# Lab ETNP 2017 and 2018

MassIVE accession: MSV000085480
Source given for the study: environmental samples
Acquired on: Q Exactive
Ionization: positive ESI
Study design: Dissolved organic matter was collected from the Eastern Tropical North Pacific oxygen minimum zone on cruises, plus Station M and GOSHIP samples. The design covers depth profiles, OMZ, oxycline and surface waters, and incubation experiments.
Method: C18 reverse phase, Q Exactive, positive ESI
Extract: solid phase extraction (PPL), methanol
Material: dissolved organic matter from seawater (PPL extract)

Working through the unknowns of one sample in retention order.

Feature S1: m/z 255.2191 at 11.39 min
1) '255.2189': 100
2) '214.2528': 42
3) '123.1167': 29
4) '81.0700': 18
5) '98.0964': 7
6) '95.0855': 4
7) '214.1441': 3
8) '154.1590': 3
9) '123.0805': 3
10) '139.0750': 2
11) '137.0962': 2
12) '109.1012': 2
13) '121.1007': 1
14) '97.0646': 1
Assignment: Small ions: 154.1590 C10H20N+, 98.0964 C6H12N+. Formula: undetermined. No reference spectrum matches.

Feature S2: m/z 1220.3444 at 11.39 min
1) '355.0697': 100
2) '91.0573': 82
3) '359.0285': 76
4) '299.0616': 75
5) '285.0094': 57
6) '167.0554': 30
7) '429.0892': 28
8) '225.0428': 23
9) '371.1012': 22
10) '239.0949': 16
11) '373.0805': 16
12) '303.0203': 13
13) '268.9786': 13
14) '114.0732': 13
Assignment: Likely siloxane background ion.

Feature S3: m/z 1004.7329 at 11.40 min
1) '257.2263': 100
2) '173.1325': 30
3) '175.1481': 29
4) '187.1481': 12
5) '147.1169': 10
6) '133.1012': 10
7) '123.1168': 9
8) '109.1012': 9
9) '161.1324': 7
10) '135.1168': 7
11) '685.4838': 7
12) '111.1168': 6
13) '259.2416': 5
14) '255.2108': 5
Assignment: Small ions: 173.1325 C13H17+, 161.1324 C12H17+, 147.1169 C11H15+, 135.1168 C10H15+, 133.1012 C10H13+, 123.1168 C9H15+, 111.1168 C8H15+, 109.1012 C8H13+. Formula: undetermined. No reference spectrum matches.

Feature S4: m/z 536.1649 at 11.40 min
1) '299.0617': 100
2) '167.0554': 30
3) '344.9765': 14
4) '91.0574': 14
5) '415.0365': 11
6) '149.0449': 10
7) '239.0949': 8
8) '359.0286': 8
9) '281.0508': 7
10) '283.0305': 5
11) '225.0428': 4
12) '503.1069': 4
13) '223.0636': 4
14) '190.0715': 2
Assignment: Likely siloxane background ion.

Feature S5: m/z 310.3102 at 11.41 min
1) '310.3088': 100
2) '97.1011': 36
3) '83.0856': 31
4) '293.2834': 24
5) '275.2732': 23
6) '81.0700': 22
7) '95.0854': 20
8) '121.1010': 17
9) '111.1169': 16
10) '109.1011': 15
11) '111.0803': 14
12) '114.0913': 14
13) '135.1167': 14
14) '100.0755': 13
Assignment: Precursor loses NH3 to 293.2834, H2O + NH3 to 275.2732. Probably FA 20:1 amide, C20H39NO, as [M+H]+.

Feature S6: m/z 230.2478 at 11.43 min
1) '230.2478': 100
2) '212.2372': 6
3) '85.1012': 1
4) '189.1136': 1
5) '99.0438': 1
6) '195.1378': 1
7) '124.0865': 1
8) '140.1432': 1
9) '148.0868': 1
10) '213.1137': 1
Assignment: Precursor loses H2O to 212.2372. Peaks explained: 212.2372 C14H30N+, 85.1012 C6H13+. Likely formula C14H31NO ([M+H]+, ion C14H32NO+).
Possible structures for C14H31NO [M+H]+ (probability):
- 14-aminotetradecan-1-ol, NCCCCCCCCCCCCCCO, p=0.11
- 1-(dimethylamino)dodecan-2-ol, CCCCCCCCCCC(O)CN(C)C, p=0.04
- not listed, p=0.85

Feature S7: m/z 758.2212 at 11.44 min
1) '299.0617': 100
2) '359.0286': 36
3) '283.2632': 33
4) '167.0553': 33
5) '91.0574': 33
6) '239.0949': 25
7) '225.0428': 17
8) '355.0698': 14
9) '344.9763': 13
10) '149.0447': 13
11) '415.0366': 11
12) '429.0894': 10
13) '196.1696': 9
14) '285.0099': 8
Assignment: Likely siloxane background ion.

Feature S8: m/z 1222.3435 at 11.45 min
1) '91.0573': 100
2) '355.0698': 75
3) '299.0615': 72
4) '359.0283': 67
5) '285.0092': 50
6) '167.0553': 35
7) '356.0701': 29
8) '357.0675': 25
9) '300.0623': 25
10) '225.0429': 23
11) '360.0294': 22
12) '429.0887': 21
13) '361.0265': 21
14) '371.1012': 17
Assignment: Likely siloxane background ion.

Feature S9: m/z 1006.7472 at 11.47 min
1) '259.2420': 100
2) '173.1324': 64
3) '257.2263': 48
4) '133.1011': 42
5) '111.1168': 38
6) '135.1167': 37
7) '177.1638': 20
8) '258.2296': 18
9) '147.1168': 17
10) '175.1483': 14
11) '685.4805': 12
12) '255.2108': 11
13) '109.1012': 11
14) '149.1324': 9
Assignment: Small ions: 173.1324 C13H17+, 149.1324 C11H17+, 147.1168 C11H15+, 135.1167 C10H15+, 133.1011 C10H13+, 111.1168 C8H15+, 109.1012 C8H13+. Formula: undetermined. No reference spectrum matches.

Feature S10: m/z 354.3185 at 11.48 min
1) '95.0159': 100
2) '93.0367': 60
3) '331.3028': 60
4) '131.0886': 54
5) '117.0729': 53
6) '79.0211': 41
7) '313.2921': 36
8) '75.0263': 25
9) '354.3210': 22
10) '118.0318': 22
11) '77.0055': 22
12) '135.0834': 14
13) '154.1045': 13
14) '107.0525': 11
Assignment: Formula: undetermined. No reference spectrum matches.

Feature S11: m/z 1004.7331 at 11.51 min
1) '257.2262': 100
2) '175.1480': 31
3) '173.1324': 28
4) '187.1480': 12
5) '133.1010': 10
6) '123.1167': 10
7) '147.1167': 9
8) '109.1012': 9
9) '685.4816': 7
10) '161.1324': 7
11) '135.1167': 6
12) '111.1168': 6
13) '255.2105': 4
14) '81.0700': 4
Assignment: Small ions: 173.1324 C13H17+, 161.1324 C12H17+, 147.1167 C11H15+, 135.1167 C10H15+, 133.1010 C10H13+, 123.1167 C9H15+, 111.1168 C8H15+, 109.1012 C8H13+. Formula: undetermined. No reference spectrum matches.

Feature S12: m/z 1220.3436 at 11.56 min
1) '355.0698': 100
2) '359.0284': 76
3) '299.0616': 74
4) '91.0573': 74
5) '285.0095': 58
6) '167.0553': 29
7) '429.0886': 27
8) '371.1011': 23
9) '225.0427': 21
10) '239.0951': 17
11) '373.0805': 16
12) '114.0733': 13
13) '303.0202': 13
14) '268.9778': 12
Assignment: Likely siloxane background ion.

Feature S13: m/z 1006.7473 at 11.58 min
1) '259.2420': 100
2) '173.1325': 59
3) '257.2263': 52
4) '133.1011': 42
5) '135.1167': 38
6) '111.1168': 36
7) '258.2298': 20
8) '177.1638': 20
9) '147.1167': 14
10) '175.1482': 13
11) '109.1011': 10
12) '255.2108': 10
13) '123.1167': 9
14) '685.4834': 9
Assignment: Small ions: 173.1325 C13H17+, 147.1167 C11H15+, 135.1167 C10H15+, 133.1011 C10H13+, 123.1167 C9H15+, 111.1168 C8H15+, 109.1011 C8H13+. Formula: undetermined. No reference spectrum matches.

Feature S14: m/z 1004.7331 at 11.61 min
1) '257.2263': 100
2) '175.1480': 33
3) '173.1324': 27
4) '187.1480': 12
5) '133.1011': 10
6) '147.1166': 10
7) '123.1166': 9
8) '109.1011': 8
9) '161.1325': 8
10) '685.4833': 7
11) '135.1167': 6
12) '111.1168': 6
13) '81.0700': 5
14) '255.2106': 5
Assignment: Small ions: 173.1324 C13H17+, 161.1325 C12H17+, 147.1166 C11H15+, 135.1167 C10H15+, 133.1011 C10H13+, 123.1166 C9H15+, 111.1168 C8H15+, 109.1011 C8H13+. Formula: undetermined. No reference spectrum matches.

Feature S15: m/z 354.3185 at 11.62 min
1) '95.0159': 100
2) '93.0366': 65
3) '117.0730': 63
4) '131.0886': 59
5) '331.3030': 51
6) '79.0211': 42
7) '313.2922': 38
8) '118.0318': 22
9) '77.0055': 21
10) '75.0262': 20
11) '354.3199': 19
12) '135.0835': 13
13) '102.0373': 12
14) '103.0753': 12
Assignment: Small ions: 103.0753 C5H11O2+. Formula: undetermined. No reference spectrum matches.

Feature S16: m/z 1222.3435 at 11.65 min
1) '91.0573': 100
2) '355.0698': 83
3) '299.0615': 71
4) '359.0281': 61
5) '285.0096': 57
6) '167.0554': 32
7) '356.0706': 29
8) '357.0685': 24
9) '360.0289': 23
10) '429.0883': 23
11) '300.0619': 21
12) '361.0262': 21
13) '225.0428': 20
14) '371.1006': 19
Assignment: Likely siloxane background ion.

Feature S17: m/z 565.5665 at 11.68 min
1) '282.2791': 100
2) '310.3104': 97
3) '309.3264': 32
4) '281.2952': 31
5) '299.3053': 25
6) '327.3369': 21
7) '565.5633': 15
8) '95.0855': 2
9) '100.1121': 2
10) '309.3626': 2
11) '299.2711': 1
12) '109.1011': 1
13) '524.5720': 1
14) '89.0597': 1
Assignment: [M+H]+ of C36H72N2O2; probably N-[2-(hexadecanoylamino)ethyl]octadecanamide, CCCCCCCCCCCCCCCCCC(=O)NCCNC(=O)CCCCCCCCCCCCCCC or a near isomer.
Possible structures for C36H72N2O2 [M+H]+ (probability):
- N-[2-(hexadecanoylamino)ethyl]octadecanamide, CCCCCCCCCCCCCCCCCC(=O)NCCNC(=O)CCCCCCCCCCCCCCC, p=0.73
- not listed, p=0.27

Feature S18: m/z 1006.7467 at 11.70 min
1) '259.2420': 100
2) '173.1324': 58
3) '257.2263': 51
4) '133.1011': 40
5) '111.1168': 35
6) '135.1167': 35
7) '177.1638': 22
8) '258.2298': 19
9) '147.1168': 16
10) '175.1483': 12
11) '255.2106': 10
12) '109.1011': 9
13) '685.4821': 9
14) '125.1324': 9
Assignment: Small ions: 173.1324 C13H17+, 147.1168 C11H15+, 135.1167 C10H15+, 133.1011 C10H13+, 125.1324 C9H17+, 111.1168 C8H15+, 109.1011 C8H13+. Formula: undetermined. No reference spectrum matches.

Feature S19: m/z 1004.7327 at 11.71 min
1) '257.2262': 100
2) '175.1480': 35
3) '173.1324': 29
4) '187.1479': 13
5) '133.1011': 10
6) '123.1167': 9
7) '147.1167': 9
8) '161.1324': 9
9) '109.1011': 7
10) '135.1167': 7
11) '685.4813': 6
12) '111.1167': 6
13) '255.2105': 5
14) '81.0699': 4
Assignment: Small ions: 173.1324 C13H17+, 161.1324 C12H17+, 147.1167 C11H15+, 135.1167 C10H15+, 133.1011 C10H13+, 123.1167 C9H15+, 111.1167 C8H15+, 109.1011 C8H13+. Formula: undetermined. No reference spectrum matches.

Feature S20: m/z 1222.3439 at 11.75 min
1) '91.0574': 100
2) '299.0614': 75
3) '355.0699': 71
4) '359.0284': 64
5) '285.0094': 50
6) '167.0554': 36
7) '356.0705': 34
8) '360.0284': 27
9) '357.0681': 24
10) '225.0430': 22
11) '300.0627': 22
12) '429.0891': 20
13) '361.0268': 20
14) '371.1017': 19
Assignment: Likely siloxane background ion.

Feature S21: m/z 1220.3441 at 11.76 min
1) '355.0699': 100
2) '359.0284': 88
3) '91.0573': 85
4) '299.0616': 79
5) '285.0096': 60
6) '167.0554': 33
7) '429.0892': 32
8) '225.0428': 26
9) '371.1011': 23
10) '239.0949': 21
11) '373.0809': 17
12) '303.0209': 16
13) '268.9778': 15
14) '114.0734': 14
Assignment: Likely siloxane background ion.

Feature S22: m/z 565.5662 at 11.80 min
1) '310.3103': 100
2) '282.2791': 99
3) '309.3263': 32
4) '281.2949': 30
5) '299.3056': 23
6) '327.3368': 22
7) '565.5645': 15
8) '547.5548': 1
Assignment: [M+H]+ of C36H72N2O2; probably N-[2-(hexadecanoylamino)ethyl]octadecanamide, CCCCCCCCCCCCCCCCCC(=O)NCCNC(=O)CCCCCCCCCCCCCCC or a near isomer.
Possible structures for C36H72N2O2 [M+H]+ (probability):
- N-[2-(hexadecanoylamino)ethyl]octadecanamide, CCCCCCCCCCCCCCCCCC(=O)NCCNC(=O)CCCCCCCCCCCCCCC, p=0.73
- not listed, p=0.27

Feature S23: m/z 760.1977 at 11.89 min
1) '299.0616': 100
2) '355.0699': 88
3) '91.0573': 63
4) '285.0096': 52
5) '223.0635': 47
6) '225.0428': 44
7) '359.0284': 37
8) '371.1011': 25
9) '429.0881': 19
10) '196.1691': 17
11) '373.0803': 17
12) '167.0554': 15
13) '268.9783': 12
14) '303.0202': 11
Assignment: Likely siloxane background ion.

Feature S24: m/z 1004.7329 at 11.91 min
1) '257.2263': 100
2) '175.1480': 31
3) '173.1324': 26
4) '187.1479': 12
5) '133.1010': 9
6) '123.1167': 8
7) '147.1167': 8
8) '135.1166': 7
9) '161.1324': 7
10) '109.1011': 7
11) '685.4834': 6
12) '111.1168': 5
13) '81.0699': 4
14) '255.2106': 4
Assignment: Small ions: 173.1324 C13H17+, 161.1324 C12H17+, 147.1167 C11H15+, 135.1166 C10H15+, 133.1010 C10H13+, 123.1167 C9H15+, 111.1168 C8H15+, 109.1011 C8H13+. Formula: undetermined. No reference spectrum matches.

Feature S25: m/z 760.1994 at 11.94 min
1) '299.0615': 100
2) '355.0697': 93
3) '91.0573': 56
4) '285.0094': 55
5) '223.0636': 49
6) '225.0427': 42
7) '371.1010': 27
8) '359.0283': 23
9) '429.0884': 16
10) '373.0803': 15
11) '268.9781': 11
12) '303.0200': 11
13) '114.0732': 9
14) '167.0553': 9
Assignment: Likely siloxane background ion.

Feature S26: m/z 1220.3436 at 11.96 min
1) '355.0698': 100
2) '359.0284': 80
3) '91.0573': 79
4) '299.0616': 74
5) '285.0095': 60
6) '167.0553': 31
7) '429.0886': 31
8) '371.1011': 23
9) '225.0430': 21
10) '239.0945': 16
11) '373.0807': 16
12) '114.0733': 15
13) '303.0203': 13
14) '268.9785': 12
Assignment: Likely siloxane background ion.

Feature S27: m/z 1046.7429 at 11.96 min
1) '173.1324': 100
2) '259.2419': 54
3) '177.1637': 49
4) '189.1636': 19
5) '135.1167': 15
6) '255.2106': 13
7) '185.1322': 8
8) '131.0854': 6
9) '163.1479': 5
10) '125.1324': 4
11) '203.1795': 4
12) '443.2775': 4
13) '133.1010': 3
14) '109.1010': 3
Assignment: Small ions: 173.1324 C13H17+, 135.1167 C10H15+, 131.0854 C10H11+. Formula: undetermined. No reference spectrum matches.

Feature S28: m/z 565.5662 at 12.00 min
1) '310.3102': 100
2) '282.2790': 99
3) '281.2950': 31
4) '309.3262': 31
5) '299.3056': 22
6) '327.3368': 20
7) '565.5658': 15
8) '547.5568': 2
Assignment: [M+H]+ of C36H72N2O2; probably N-[2-(hexadecanoylamino)ethyl]octadecanamide, CCCCCCCCCCCCCCCCCC(=O)NCCNC(=O)CCCCCCCCCCCCCCC or a near isomer. Likely class: Fatty Acyls.
Possible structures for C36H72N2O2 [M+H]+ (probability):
- N-[2-(hexadecanoylamino)ethyl]octadecanamide, CCCCCCCCCCCCCCCCCC(=O)NCCNC(=O)CCCCCCCCCCCCCCC, p=0.73
- not listed, p=0.27

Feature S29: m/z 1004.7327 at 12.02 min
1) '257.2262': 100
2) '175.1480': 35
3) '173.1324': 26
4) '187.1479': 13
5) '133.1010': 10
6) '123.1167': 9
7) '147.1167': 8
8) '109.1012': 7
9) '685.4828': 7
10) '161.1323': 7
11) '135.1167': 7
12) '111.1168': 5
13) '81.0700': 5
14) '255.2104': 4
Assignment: Small ions: 173.1324 C13H17+, 161.1323 C12H17+, 147.1167 C11H15+, 135.1167 C10H15+, 133.1010 C10H13+, 123.1167 C9H15+, 111.1168 C8H15+, 109.1012 C8H13+. Formula: undetermined. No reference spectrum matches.
